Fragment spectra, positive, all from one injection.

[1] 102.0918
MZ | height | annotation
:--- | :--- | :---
53.003 | 19 | 
58.066 | 15 | C3H8N+
59.050 | 100 | C3H7O+
60.045 | 21 | C2H6NO+
60.053 | 7 | 
60.082 | 6 | C3H10N+
61.029 | 38 | 
74.097 | 40 | C4H12N+
84.089 | 6 | 
102.092 | 10 | C5H12NO+ precursor
What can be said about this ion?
Tentative composition C5H12NO+. It comes off at 8.4 min.

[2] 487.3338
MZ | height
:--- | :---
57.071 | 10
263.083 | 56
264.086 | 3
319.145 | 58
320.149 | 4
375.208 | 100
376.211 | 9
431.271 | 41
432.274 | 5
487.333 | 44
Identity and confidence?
C30H48O3P+; most likely C30H47O3P as [M+H]+. No structure assigned. It comes off at 8.2 min.

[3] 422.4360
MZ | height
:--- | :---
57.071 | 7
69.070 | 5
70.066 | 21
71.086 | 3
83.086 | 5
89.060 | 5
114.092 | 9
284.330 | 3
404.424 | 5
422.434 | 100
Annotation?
Candidate ion formulas, none certain: C28H56NO+ (58% of fragment height). If right, neutral C28H55NO, [M+H]+. Assuming C28H56NO+: fragments: 114.092 C6H12NO+, 83.086 C6H11+, 71.086 C5H11+, 70.066 C4H8N+, 69.070 C5H9+, 57.071 C4H9+. It comes off at 8.4 min.

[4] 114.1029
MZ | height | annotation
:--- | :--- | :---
55.019 | 5 | 
56.050 | 6 | C3H6N+
58.066 | 17 | C3H8N+
70.066 | 5 | C4H8N+
71.061 | 100 | C3H7N2+
72.045 | 6 | 
72.081 | 4 | C4H10N+
88.937 | 7 | 
96.081 | 20 | 
114.103 | 60 | C5H12N3+ precursor
Identity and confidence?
C5H12N3+; most likely C5H11N3 as [M+H]+. No structure assigned. It comes off at 8.4 min.

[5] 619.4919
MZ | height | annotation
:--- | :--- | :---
92.023 | 6 | 
114.103 | 6 | 
170.002 | 3 | 
284.767 | 3 | 
292.223 | 3 | 
300.803 | 3 | 
339.251 | 53 | C18H36NaO4+
340.254 | 4 | 
484.964 | 3 | 
619.492 | 100 | C36H68NaO6+ precursor
Annotation?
Tentative composition C36H68NaO6+. This scan alone may not settle the call. It comes off at 8.3 min.

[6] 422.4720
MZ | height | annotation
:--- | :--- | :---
57.071 | 4 | C4H9+
69.071 | 6 | C5H9+
70.066 | 34 | C4H8N+
71.086 | 5 | C5H11+
73.029 | 6 | 
89.060 | 5 | 
114.092 | 11 | 
133.086 | 5 | 
312.363 | 4 | C21H46N+
422.475 | 100 | C29H60N+ precursor
Identity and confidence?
Tentative composition C29H60N+. It comes off at 8.4 min.
Chance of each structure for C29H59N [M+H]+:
  CCCCCCCCC1CC1CCCCCCCC(CCCCCCCC)N(C)C 0.19
  not listed 0.81

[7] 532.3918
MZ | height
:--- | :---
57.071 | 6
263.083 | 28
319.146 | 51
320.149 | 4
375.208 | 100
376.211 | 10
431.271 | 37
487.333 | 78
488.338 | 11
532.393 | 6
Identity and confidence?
Composition C32H55NO3P+; not identified further. It comes off at 8.2 min.

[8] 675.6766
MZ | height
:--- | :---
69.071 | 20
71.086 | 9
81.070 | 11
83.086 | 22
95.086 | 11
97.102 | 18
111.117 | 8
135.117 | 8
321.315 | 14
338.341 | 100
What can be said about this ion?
Composition C44H87N2O2+; not identified further. It comes off at 8.6 min.

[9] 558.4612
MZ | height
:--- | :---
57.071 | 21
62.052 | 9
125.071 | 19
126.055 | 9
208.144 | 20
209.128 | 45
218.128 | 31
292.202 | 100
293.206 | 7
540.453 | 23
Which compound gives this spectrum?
Precursor loses H2O to 540.453. Small ions: 126.055 C6H8NO2+, 125.071 C6H9N2O+. It comes off at 8.7 min.

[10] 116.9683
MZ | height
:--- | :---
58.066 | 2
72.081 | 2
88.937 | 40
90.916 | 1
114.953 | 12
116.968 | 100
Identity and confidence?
Likely inorganic or metal-containing ion. It comes off at 8.2 min.

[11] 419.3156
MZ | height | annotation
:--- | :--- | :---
57.071 | 25 | C4H9+
71.086 | 71 | C5H11+
85.102 | 44 | C6H13+
109.102 | 2 | 
127.148 | 3 | 
149.023 | 100 | C8H5O3+
150.027 | 2 | 
Which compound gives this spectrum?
C26H43O4+; most likely C26H42O4 as [M+H]+. No structure assigned. It comes off at 8.6 min.
Chance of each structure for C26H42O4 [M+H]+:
  Diisononyl phthalate, CC(C)CCCCCCOC(=O)c1ccccc1C(=O)OCCCCCCC(C)C 0.30
  Bis(3,5,5-trimethylhexyl) phthalate, CC(CCOC(=O)c1ccccc1C(=O)OCCC(C)CC(C)(C)C)CC(C)(C)C 0.05
  bis(2,4-dimethylheptyl) benzene-1,2-dicarboxylate, CCCC(C)CC(C)COC(=O)c1ccccc1C(=O)OCC(C)CC(C)CCC 0.03
  not listed 0.62

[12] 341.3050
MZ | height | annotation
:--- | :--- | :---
57.071 | 39 | C4H9+
69.071 | 30 | C5H9+
71.086 | 56 | C5H11+
81.071 | 39 | C6H9+
83.086 | 25 | C6H11+
95.086 | 39 | C7H11+
109.101 | 31 | C8H13+
263.237 | 30 | C18H31O+
297.334 | 24 | 
299.257 | 100 | 
Which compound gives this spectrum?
C21H41O3+; most likely C21H40O3 as [M+H]+. No structure assigned. It comes off at 8.3 min.

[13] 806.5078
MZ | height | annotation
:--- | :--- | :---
152.007 | 70 | C3H3N3NaO3+
203.143 | 12 | C14H19O+
219.174 | 100 | C15H23O+
220.178 | 11 | 
221.181 | 3 | 
241.156 | 26 | C12H21N2O3+
370.174 | 46 | C29H22+•
371.176 | 4 | 
588.340 | 15 | 
806.507 | 80 | C48H69N3NaO6+ precursor
What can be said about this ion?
Tentatively Irganox 3114, CC(C)(C)c1cc(Cn2c(=O)n(Cc3cc(C(C)(C)C)c(O)c(C(C)(C)C)c3)c(=O)n(Cc3cc(C(C)(C)C)c(O)c(C(C)(C)C)c3)c2=O)cc(C(C)(C)C)c1O (C48H69N3O6, [M+Na]+). It comes off at 8.6 min.
Chance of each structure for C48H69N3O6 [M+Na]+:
  Irganox 3114, CC(C)(C)c1cc(Cn2c(=O)n(Cc3cc(C(C)(C)C)c(O)c(C(C)(C)C)c3)c(=O)n(Cc3cc(C(C)(C)C)c(O)c(C(C)(C)C)c3)c2=O)cc(C(C)(C)C)c1O 0.69
  not listed 0.31

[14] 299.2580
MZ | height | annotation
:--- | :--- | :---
57.071 | 67 | C4H9+
67.055 | 26 | C5H7+
69.070 | 50 | C5H9+
71.086 | 67 | C5H11+
81.071 | 78 | C6H9+
83.086 | 48 | C6H11+
92.023 | 48 | 
95.086 | 65 | C7H11+
97.101 | 26 | C7H13+
106.066 | 100 | 
What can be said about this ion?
Composition C18H35O3+; not identified further. It comes off at 8.3 min.
Chance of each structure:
  FA 18:1+1O, CCCCCCCCC1OC1CCCCCCCC(=O)O as [M+H]+ 0.25
  9,10-Dihydroxystearic acid, CCCCCCCCC(O)C(O)CCCCCCCC(=O)O as [M+H-H2O]+ 0.05
  not listed 0.70

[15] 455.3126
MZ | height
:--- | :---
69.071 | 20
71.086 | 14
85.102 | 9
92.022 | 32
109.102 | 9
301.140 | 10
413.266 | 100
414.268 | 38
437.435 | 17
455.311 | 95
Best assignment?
Precursor loses C3H6 to 413.266. Small ions: 109.102 C8H13+, 85.102 C6H13+, 69.071 C5H9+. It comes off at 8.3 min.

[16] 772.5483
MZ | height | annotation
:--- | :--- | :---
60.082 | 4 | C3H10N+
86.097 | 16 | C5H12N+
104.107 | 2 | 
125.000 | 11 | C2H6O4P+
184.073 | 100 | C5H15NO4P+
185.077 | 2 | 
772.548 | 16 | C42H79NO9P+ precursor
Identity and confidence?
Likely the lipid PC 34:3;O (C42H78NO9P, [M+H]+). It comes off at 8.3 min.

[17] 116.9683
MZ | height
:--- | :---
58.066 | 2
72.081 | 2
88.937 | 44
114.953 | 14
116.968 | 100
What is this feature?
Likely inorganic or metal-containing ion. It comes off at 8.7 min.

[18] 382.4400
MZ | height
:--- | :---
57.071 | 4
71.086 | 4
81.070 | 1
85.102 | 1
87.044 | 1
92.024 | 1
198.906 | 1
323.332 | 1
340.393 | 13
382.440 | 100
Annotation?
Tentative composition C26H56N+. It comes off at 8.5 min.

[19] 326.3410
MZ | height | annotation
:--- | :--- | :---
57.034 | 2 | C3H5O+
57.071 | 3 | C4H9+
71.086 | 2 | C5H11+
74.061 | 19 | C3H8NO+
92.019 | 6 | 
92.026 | 2 | 
98.985 | 9 | 
142.954 | 1 | 
174.992 | 2 | 
326.342 | 100 | C21H44NO+ precursor
Annotation?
C21H44NO+; most likely C21H43NO as [M+H]+. No structure assigned. It comes off at 8.6 min.
Chance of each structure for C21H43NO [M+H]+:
  N-methyl-N-octadecylacetamide, CCCCCCCCCCCCCCCCCCN(C)C(C)=O 0.06
  N-nonadecylacetamide, CCCCCCCCCCCCCCCCCCCNC(C)=O 0.05
  not listed 0.89

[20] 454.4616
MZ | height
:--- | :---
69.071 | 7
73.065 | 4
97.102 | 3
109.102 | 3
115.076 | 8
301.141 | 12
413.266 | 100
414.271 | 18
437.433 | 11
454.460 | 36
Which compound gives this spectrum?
Small ions: 115.076 C6H11O2+, 69.071 C5H9+. It comes off at 8.5 min.

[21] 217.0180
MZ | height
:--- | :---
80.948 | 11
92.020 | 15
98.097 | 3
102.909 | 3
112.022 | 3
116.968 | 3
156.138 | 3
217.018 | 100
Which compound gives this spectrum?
Likely inorganic or metal-containing ion. This scan alone may not settle the call. It comes off at 8.6 min.

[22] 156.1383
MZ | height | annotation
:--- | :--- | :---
58.066 | 99 | C3H8N+
70.066 | 3 | 
81.070 | 3 | 
96.081 | 9 | C6H10N+
97.076 | 3 | 
98.097 | 100 | C6H12N+
99.081 | 4 | C6H11O+
99.100 | 3 | 
114.953 | 3 | 
156.138 | 67 | C9H18NO+ precursor
Which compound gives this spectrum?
Tentatively Triacetonamine, CC1(C)CC(=O)CC(C)(C)N1 (C9H17NO, [M+H]+). It comes off at 8.6 min.
Chance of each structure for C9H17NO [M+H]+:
  Triacetonamine, CC1(C)CC(=O)CC(C)(C)N1 0.66
  not listed 0.34

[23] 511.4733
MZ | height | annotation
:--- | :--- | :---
57.071 | 56 | C4H9+
71.086 | 69 | C5H11+
85.102 | 44 | C6H13+
101.060 | 24 | C5H9O2+
111.044 | 25 | C6H7O2+
129.055 | 24 | C6H9O3+
147.065 | 14 | C6H11O4+
311.260 | 20 | C19H35O3+
469.328 | 100 | 
470.332 | 92 | 
Best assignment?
Composition C32H63O4+; not identified further. It comes off at 8.5 min.

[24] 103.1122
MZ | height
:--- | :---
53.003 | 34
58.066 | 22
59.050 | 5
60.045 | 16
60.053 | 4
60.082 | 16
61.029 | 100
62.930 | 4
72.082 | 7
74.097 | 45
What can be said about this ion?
Small ions: 74.097 C4H12N+, 72.082 C4H10N+. It comes off at 8.6 min.

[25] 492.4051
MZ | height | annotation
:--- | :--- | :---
57.071 | 52 | C4H9+
60.081 | 29 | 
71.086 | 92 | C5H11+
85.102 | 100 | C6H13+
99.117 | 22 | C7H15+
100.112 | 21 | 
141.164 | 19 | C10H21+
149.023 | 88 | C8H5O3+
289.179 | 12 | 
447.347 | 19 | C28H47O4+
Identity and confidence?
Tentative composition C30H54NO4+. It comes off at 8.3 min.

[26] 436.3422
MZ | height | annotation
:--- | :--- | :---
57.071 | 11 | C4H9+
71.086 | 21 | C5H11+
73.029 | 5 | C3H5O2+
92.020 | 6 | 
109.102 | 6 | C8H13+
149.023 | 100 | C8H5O3+
150.027 | 6 | 
167.034 | 17 | C8H7O4+
279.159 | 6 | C16H23O4+
376.257 | 3 | 
Annotation?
C26H46NO4+; most likely C26H42O4 as [M+NH4]+. No structure assigned. It comes off at 8.4 min.
Chance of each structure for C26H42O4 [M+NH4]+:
  Dinonyl phthalate, CCCCCCCCCOC(=O)c1ccccc1C(=O)OCCCCCCCCC 0.11
  Octyl decyl phthalate, CCCCCCCCCCOC(=O)c1ccccc1C(=O)OCCCCCCCC 0.05
  1-O-heptyl 2-O-undecyl benzene-1,2-dicarboxylate, CCCCCCCCCCCOC(=O)c1ccccc1C(=O)OCCCCCCC 0.04
  bis(2-ethylheptyl) benzene-1,2-dicarboxylate, CCCCCC(CC)COC(=O)c1ccccc1C(=O)OCC(CC)CCCCC 0.03
  not listed 0.77

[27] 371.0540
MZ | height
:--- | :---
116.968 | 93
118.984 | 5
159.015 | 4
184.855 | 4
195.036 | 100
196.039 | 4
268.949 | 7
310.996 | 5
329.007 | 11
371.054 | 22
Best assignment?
Likely metal adduct ion. It comes off at 8.5 min.

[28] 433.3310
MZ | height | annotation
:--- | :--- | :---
57.071 | 47 | C4H9+
71.086 | 100 | C5H11+
85.102 | 73 | C6H13+
89.060 | 16 | 
92.024 | 12 | 
133.086 | 9 | 
149.023 | 80 | C8H5O3+
239.000 | 4 | 
267.270 | 4 | C18H35O+
415.252 | 9 | 
Best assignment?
C27H45O4+; most likely C27H44O4 as [M+H]+. No structure assigned. It comes off at 8.7 min.
Chance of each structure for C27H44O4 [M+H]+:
  CC(C)CCCCCCCOC(=O)c1ccccc1C(=O)OCCCCCCC(C)C 0.14
  2-O-decyl 1-O-nonyl benzene-1,2-dicarboxylate, CCCCCCCCCCOC(=O)c1ccccc1C(=O)OCCCCCCCCC 0.09
  not listed 0.77

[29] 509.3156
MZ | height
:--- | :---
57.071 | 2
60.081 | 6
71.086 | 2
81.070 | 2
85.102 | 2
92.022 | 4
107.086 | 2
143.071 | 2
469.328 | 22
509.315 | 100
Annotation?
Composition C30H47NaO3P+; not identified further. This ion alone may not settle the call. It comes off at 8.2 min.

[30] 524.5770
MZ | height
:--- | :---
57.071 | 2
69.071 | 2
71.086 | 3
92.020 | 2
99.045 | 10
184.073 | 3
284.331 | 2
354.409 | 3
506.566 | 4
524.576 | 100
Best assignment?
Small ions: 99.045 C5H7O2+, 71.086 C5H11+, 69.071 C5H9+. It comes off at 8.5 min.

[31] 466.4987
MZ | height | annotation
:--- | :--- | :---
67.055 | 8 | C5H7+
71.050 | 12 | C4H7O+
71.086 | 10 | C5H11+
81.071 | 8 | C6H9+
83.086 | 7 | C6H11+
95.086 | 13 | C7H11+
109.102 | 7 | C8H13+
211.205 | 11 | 
267.268 | 35 | 
466.498 | 100 | C31H64NO+ precursor
What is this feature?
C31H64NO+; most likely C31H64NO as [M]+. No structure assigned. It comes off at 8.5 min.
Chance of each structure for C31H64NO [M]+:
  CCCCCCCCCCCCCC(=O)CCCC[N+](C)(C)CCCCCCCCCCC (in silico) 0.17
  not listed 0.83

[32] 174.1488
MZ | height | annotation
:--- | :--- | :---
58.066 | 9 | C3H8N+
88.022 | 42 | 
92.023 | 3 | 
98.097 | 100 | C6H12N+
114.953 | 6 | 
130.032 | 28 | 
150.975 | 3 | 
156.138 | 97 | C9H18NO+
157.141 | 2 | 
174.150 | 2 | C9H20NO2+ precursor
What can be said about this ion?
Composition C9H20NO2+; not identified further. It comes off at 8.4 min.
Chance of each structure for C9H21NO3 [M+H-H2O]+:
  Triisopropanolamine, CC(O)CN(CC(C)O)CC(C)O 0.30
  not listed 0.70

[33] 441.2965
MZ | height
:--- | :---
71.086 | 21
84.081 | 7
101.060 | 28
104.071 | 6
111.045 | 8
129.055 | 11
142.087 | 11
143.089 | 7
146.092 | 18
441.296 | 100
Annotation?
Small ions: 142.087 C7H12NO2+, 129.055 C6H9O3+, 111.045 C6H7O2+, 104.071 C4H10NO2+, 101.060 C5H9O2+, 84.081 C5H10N+, 71.086 C5H11+. It comes off at 8.5 min.

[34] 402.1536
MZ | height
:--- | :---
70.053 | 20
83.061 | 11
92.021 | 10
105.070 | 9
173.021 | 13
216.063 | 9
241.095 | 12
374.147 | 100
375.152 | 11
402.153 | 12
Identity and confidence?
Small ions: 105.070 C8H9+, 83.061 C4H7N2+. It comes off at 8.4 min.

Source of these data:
Organism: Homo sapiens
Acquired on: Q-Exactive MS
Study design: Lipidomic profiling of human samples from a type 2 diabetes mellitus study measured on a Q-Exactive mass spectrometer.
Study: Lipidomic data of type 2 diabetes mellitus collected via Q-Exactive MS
